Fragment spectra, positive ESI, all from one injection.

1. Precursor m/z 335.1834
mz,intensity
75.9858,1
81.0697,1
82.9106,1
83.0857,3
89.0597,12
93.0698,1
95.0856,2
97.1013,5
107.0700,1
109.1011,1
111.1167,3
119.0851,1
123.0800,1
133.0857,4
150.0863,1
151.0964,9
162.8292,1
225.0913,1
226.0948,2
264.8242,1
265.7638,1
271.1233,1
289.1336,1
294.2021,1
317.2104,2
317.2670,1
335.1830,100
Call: Low-mass fragments fit 119.0851 C9H11+, 111.1167 C8H15+, 109.1011 C8H13+, 107.0700 C4H11O3+, 97.1013 C7H13+, 95.0856 C7H11+, 93.0698 C7H9+, 89.0597 C4H9O2+, 83.0857 C6H11+, 81.0697 C6H9+. Eluted at 4.1 min.

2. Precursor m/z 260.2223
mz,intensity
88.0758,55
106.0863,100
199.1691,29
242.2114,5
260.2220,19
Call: Likely N,N-bis(2-hydroxyethyl)decanamide, CCCCCCCCCC(=O)N(CCO)CCO (C14H29NO3, [M+H]+). Estimated probability 0.77. Eluted at 3.9 min.
Chance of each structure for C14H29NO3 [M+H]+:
  N,N-bis(2-hydroxyethyl)decanamide, CCCCCCCCCC(=O)N(CCO)CCO, p=0.77
  not listed, p=0.23
Fragment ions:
  260.2220: C14H30NO3+ (precursor)
  242.2114: C14H28NO2+ loss of H2O
  199.1691: C12H23O2+ loss of C2H7NO
  106.0863: C4H12NO2+ from *N(CCO)CCO
  88.0758: C4H10NO+ loss of C10H20O2

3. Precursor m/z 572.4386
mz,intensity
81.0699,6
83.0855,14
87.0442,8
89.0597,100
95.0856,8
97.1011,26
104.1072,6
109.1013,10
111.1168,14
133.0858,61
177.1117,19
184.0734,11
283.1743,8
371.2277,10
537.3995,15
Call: C28H62NO10+; most likely C28H58O10 as [M+NH4]+. No structure assigned. Estimated probability 0.95. Eluted at 4.1 min.
Chance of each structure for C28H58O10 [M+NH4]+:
  CCCCCCCCCCC(O)COCCOCCOCCOCCOCCOCCOCCOCCO, p=0.19
  OCCCCCCCCCCCCOCCOCCOCCOCCOCCOCCOCCOCCO (in silico), p=0.11
  not listed, p=0.70
Fragment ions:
  537.3995: C28H57O9+ loss of H2O + NH3
  371.2277: C16H35O9+
  283.1743: C12H27O7+
  184.0734: C9H12O4+•
  111.1168: C8H15+
  109.1013: C8H13+
  97.1011: C7H13+
  95.0856: C7H11+
  89.0597: C4H9O2+
  87.0442: C4H7O2+
  83.0855: C6H11+
  81.0699: C6H9+

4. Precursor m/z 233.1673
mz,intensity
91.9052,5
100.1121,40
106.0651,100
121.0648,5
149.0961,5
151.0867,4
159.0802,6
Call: Ranked ion formulas (unconfirmed): C11H25N2OS+ (54% of fragment height). Low-mass fragments fit 100.1121 C6H14N+. Eluted at 4.0 min.

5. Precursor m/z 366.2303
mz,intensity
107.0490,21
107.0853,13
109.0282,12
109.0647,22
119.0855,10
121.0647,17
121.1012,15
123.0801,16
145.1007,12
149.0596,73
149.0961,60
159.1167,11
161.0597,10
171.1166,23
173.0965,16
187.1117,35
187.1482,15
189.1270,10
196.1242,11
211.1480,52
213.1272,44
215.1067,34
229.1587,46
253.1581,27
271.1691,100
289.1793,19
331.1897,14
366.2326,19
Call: Ranked ion formulas (unconfirmed): C19H33N3O2P+ (97% of fragment height). Low-mass fragments fit 171.1166 C13H15+, 159.1167 C12H15+, 149.0961 C10H13O+, 145.1007 C11H13+, 121.1012 C9H13+, 121.0647 C8H9O+, 119.0855 C9H11+, 109.0647 C7H9O+, 107.0853 C8H11+. Eluted at 4.0 min.

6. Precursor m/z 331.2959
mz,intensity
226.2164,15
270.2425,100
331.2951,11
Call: C18H39N2O3+; most likely C18H38N2O3 as [M+H]+. No structure assigned. Estimated probability 0.72. Eluted at 3.9 min.
Chance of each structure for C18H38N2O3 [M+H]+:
  CCCCCCCCCCCC(=O)N(CCO)CCNCCO, p=0.35
  not listed, p=0.65
Fragment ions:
  331.2951: C18H39N2O3+ (precursor)
  270.2425: C16H32NO2+ loss of C2H7NO
  226.2164: C14H28NO+ loss of C4H11NO2

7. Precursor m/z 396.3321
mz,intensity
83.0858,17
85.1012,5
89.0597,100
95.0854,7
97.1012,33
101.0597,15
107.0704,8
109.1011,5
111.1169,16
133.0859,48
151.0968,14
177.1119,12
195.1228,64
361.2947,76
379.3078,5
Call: C20H46NO6+; most likely C20H42O6 as [M+NH4]+. No structure assigned. Estimated probability 0.99. Eluted at 4.1 min.
Chance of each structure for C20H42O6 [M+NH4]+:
  CCCCCCCCCCC(O)COCCOCCOCCOCCO, p=0.23
  OCCCCCCCCCCCCOCCOCCOCCOCCO, p=0.06
  not listed, p=0.71
Fragment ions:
  361.2947: C20H41O5+ loss of H2O + NH3
  195.1228: C8H19O5+
  151.0968: C6H15O4+
  111.1169: C8H15+
  109.1011: C8H13+
  107.0704: C4H11O3+
  101.0597: C5H9O2+
  97.1012: C7H13+
  95.0854: C7H11+
  89.0597: C4H9O2+
  85.1012: C6H13+
  83.0858: C6H11+

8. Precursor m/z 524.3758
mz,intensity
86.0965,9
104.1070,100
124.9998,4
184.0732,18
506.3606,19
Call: Ranked ion formulas (unconfirmed): C33H50NO4+ (92% of fragment height). Low-mass fragments fit 104.1070 C5H14NO+, 86.0965 C5H12N+. Eluted at 4.1 min.

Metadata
Sample origin: Tunicata
Mass spectrometer: Q Exactive
Preparation in this study: Frozen tunicate tissue extracted with dichloromethane-methanol (2:1); reverse phase C18 LC, ESI positive, Q Exactive.
Extract: dichloromethane-methanol (2:1)
Strain: Didemnum sp - Orange
Method: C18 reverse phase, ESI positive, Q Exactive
Material: tunicate tissue
Project: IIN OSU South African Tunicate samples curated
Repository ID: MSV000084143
